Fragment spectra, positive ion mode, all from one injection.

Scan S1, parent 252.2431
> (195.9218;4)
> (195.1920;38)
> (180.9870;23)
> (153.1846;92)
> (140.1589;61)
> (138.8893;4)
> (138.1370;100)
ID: Composition C15H30N3+; not identified further. A better scan would help confirm this. Some main peaks are unassigned, so the spectrum may be mixed. Elutes at 32.9 min.

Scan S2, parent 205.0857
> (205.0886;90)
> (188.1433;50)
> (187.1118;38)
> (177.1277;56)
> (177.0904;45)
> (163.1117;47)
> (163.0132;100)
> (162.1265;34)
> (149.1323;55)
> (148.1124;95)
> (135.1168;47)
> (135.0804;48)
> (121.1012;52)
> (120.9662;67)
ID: Composition C12H13O3+; not identified further. A better scan would help confirm this. Elutes at 32.9 min.

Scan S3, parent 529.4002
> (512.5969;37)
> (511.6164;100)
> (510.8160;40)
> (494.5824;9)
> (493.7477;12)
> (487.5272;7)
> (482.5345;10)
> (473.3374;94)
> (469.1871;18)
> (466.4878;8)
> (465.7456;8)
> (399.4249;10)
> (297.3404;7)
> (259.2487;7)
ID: Best ion formula, uncertain: C32H53N2O4+. This ion alone may not settle the call. Elutes at 33.0 min.

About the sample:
Organism: Homo sapiens
MS platform: LTQ Orbitrap Velos
Study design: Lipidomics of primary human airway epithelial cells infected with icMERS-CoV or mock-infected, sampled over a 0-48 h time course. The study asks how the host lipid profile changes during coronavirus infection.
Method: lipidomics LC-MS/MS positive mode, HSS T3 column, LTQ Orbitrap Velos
Time: 36 h
Material: primary human airway epithelial cells
Treatment: icMERS-CoV infection
Dataset: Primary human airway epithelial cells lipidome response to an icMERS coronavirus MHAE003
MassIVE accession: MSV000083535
